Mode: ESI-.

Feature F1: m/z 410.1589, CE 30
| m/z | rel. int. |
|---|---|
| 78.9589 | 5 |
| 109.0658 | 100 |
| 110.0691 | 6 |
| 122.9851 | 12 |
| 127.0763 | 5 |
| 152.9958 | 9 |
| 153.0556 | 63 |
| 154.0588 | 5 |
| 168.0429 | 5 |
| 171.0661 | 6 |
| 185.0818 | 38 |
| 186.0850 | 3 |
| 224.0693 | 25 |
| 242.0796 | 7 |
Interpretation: By mass alone: 171.0661 C8H11O4-, 153.0556 C8H9O3-, 109.0658 C7H9O-. Tentative formulas, best first: C16H29NO9P- 0.66. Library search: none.

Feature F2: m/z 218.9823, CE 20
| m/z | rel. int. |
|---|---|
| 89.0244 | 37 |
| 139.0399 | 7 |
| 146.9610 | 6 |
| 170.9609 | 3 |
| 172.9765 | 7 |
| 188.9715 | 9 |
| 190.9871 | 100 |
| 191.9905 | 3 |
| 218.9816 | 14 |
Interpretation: Likely inorganic or metal-containing ion.

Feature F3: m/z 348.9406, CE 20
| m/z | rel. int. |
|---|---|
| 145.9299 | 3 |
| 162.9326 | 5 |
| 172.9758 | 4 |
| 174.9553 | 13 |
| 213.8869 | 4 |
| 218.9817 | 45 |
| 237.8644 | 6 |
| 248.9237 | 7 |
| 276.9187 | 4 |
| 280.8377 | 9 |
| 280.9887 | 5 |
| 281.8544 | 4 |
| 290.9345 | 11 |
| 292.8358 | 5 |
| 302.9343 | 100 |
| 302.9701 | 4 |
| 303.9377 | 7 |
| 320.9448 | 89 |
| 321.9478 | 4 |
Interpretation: Likely inorganic or metal-containing ion.

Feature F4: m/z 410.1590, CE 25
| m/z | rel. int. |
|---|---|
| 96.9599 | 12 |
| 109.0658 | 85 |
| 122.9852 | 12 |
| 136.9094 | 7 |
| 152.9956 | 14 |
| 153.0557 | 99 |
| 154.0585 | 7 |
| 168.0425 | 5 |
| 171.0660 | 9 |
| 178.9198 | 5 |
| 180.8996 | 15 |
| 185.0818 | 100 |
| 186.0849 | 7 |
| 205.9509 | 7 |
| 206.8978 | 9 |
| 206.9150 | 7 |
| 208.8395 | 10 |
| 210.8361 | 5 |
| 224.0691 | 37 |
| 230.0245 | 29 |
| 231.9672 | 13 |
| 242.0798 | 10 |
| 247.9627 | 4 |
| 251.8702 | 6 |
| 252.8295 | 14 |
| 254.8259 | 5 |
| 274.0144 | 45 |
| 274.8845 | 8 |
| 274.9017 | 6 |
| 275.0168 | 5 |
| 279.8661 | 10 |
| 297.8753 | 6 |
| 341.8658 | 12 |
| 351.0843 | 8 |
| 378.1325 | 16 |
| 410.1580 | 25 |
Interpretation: Precursor loses CH4O to 378.1325. By mass alone: 153.0557 C8H9O3-, 109.0658 C7H9O-. No formula scored well. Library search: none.

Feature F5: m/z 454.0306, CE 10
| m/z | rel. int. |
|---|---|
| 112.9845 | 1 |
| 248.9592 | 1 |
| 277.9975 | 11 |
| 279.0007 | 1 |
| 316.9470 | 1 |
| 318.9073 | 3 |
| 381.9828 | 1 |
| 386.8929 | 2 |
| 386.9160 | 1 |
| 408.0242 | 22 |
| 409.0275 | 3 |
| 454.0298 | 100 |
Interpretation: Precursor loses CH2O2 to 408.0242, C6H8O6 to 277.9975. No formula scored well. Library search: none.

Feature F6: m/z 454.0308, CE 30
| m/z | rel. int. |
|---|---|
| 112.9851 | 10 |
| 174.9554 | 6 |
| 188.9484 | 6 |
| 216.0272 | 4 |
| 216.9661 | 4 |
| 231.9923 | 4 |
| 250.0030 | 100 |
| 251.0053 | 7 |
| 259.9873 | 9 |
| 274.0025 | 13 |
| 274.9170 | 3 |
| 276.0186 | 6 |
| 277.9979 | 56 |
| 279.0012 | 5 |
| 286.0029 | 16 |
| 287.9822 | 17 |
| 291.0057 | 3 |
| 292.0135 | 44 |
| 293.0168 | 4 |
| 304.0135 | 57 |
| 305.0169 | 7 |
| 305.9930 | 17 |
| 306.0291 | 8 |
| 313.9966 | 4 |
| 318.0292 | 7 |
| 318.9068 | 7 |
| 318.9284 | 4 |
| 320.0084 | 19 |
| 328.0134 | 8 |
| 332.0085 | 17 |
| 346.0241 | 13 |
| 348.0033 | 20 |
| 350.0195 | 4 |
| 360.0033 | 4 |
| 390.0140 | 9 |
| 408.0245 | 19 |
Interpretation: Precursor loses CH2O2 to 408.0245, C6H8O6 to 277.9979. No formula scored well. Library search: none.

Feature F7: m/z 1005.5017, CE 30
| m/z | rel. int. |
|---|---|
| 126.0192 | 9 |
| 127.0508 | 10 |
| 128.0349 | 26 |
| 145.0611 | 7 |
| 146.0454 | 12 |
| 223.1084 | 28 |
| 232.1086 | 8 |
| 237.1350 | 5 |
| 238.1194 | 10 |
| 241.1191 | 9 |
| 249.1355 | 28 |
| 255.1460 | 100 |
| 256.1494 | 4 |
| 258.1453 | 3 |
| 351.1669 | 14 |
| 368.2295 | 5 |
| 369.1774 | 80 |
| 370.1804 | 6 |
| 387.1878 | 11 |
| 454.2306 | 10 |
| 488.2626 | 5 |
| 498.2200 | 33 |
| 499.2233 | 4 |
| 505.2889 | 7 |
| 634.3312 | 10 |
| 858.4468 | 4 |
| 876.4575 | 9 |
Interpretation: By mass alone: 145.0611 C5H9N2O3-, 128.0349 C5H6NO3-, 127.0508 C5H7N2O2-, 126.0192 C5H4NO3-. No formula scored well. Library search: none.

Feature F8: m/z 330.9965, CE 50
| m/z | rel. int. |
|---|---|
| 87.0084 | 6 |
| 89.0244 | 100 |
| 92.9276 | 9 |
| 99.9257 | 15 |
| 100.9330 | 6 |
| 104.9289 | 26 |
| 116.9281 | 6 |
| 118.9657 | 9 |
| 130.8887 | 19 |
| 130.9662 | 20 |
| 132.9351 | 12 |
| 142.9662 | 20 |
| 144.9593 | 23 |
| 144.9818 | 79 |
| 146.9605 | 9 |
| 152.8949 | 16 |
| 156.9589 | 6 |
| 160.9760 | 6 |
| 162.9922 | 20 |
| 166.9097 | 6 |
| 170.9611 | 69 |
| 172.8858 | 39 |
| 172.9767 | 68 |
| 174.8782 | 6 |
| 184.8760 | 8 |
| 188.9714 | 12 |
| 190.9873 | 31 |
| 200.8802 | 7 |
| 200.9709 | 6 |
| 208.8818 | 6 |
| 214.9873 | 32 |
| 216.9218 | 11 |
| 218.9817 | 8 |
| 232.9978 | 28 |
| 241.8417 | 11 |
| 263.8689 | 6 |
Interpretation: Likely inorganic or metal-containing ion.

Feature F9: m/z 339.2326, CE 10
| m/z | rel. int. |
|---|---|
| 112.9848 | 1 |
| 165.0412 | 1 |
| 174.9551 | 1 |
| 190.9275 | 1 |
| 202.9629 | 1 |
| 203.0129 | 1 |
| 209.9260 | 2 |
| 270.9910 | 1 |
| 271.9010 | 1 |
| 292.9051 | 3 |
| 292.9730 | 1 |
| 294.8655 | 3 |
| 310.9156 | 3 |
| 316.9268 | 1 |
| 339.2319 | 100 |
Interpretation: The ion is C23H31O2-. This scan alone may not settle the call.

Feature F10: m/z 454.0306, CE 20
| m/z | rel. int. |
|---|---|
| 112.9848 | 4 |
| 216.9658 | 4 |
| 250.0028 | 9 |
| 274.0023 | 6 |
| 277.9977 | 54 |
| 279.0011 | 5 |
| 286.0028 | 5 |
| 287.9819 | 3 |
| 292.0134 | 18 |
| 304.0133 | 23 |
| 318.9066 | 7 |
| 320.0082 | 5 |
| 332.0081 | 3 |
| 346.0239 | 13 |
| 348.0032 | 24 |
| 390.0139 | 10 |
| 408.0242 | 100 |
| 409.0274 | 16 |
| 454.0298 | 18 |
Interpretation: Precursor loses CH2O2 to 408.0242, C6H8O6 to 277.9977. No formula scored well. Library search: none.

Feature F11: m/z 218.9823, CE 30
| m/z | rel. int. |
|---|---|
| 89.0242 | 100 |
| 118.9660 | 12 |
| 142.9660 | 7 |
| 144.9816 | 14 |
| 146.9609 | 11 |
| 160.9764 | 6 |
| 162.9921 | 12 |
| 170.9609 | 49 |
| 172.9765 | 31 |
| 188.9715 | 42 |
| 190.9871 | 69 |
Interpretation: Likely inorganic or metal-containing ion.

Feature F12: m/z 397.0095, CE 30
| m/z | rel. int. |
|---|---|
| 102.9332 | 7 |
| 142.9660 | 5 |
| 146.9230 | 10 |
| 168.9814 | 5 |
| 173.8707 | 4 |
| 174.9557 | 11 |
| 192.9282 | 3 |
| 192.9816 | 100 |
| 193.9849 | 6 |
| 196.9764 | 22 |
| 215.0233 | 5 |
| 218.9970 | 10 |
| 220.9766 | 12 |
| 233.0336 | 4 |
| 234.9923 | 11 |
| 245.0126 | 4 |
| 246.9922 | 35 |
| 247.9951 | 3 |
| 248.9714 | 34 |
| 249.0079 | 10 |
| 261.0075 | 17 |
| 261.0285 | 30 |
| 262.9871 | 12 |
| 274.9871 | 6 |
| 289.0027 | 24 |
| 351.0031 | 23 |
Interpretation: Likely metal adduct ion.

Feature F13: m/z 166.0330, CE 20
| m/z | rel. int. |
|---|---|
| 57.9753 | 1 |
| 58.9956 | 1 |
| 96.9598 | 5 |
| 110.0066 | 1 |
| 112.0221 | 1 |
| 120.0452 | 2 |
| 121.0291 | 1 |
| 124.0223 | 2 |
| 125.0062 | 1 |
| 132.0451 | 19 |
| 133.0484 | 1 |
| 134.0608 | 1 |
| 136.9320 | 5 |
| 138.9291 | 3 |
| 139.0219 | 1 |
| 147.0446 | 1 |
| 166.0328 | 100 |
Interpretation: Precursor loses H2S to 132.0451, C2H2O to 124.0223. C8H8NOS-; most likely C8H9NOS as [M-H]-. No structure assigned.

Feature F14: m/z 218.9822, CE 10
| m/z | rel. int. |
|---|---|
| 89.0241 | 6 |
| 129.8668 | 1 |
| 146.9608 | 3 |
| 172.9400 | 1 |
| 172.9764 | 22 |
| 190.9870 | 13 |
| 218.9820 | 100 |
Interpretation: Likely inorganic or metal-containing ion.

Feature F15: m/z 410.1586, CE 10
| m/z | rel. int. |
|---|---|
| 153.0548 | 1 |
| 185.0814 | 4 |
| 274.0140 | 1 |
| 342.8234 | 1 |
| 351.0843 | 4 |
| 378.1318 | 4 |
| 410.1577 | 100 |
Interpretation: Precursor loses CH4O to 378.1318, C3H9N to 351.0843. No formula scored well. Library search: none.

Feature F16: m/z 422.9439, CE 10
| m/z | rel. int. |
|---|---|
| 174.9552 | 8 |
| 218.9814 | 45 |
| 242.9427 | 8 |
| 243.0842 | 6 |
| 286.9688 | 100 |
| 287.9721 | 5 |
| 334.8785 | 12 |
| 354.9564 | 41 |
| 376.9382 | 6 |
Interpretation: Likely inorganic or metal-containing ion.

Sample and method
Organism listed for the study: Homo sapiens
Study: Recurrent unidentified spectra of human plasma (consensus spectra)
